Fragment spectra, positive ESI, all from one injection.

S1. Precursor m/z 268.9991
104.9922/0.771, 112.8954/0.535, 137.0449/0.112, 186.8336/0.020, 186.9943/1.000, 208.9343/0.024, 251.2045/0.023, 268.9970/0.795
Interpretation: Likely salt cluster ion: C6H9O6Na4+. (p = 0.89). Retention 0.4 min.

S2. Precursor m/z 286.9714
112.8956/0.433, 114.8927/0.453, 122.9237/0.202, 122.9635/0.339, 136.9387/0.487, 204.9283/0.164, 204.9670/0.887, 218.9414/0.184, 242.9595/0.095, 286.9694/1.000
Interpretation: Reads as inorganic or metal-containing ion. (p = 0.80). Retention 0.4 min.

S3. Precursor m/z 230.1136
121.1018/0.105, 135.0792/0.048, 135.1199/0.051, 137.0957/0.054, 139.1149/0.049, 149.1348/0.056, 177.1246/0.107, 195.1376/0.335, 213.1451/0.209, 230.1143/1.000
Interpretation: No formula scored well. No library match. Retention 0.5 min.

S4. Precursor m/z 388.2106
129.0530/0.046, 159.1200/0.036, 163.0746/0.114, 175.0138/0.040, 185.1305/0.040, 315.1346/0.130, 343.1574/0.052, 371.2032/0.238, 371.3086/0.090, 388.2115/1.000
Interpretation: No formula scored well. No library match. Retention 0.9 min.

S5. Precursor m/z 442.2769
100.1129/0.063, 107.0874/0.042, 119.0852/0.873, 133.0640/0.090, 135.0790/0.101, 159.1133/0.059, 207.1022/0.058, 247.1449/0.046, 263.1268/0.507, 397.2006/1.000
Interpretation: Small ions: 119.0852 C9H11+, 100.1129 C6H14N+. No formula scored well. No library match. Retention 0.9 min.

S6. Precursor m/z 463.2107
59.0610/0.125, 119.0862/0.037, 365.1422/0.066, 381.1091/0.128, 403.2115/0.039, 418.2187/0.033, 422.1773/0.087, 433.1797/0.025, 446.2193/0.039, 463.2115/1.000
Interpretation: Small ions: 119.0862 C9H11+, 59.0610 C2H7N2+. No formula scored well. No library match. Retention 1.0 min.

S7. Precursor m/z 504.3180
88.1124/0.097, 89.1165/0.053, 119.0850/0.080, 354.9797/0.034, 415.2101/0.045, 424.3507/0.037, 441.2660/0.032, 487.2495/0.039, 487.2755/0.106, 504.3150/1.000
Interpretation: Small ions: 119.0850 C9H11+, 88.1124 C5H14N+. No formula scored well. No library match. Retention 1.0 min.

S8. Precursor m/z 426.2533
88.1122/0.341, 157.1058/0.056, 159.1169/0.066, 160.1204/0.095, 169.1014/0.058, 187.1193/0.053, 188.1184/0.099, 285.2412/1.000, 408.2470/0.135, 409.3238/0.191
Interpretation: Small ions: 169.1014 C13H13+, 159.1169 C12H15+, 88.1122 C5H14N+. No formula scored well. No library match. Retention 1.1 min.

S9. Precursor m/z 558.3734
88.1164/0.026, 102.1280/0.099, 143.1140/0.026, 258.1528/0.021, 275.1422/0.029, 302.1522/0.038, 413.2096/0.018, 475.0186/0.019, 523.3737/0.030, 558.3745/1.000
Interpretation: Small ions: 102.1280 C6H16N+. Ranked ion formulas (unconfirmed): C26H57NO9P+ (57% of fragment height). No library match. Retention 1.1 min.

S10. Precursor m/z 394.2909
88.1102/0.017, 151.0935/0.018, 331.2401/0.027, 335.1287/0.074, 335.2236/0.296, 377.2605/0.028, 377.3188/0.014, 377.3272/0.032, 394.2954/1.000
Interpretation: The ion is C21H41NNaO4+. This scan alone may not settle the call. Retention 1.1 min.

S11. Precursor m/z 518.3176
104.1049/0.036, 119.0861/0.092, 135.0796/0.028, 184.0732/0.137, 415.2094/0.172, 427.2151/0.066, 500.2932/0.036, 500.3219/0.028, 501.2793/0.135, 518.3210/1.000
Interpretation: Ion formula probably C24H50NNaO7P+. This scan alone may not settle the call. (p = 0.80). Retention 1.1 min.
Peaks:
119.0861 = C9H11+
135.0796 = C9H11O+
518.3210 = precursor

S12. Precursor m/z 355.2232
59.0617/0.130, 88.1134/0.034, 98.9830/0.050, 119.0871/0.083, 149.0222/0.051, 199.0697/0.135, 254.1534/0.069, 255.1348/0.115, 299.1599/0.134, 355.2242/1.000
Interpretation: Ion formula probably C23H31O3+. This scan alone may not settle the call. Retention 1.2 min.

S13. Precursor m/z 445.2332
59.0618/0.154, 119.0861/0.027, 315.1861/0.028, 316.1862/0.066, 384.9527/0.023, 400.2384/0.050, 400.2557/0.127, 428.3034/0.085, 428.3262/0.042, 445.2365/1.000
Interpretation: Small ions: 119.0861 C9H11+. No formula scored well. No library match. Retention 1.2 min.

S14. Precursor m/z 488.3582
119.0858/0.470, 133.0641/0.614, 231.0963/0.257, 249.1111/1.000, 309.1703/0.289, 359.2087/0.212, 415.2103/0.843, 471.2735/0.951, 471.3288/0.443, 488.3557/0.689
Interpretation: Ion formula probably C26H50NO7+. This scan alone may not settle the call. Retention 1.2 min.

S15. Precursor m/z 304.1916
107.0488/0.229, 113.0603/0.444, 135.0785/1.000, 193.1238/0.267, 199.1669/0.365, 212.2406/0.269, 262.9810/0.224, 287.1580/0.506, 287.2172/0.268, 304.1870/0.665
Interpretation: Ion formula probably C18H26NO3+. The call may need more than this one scan. Retention 1.3 min.

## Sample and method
Organism: Mus musculus
This injection: time: 16 weeks of age; strain: C57BL/6; treatment: high-fat diet; material: sciatic nerve
Data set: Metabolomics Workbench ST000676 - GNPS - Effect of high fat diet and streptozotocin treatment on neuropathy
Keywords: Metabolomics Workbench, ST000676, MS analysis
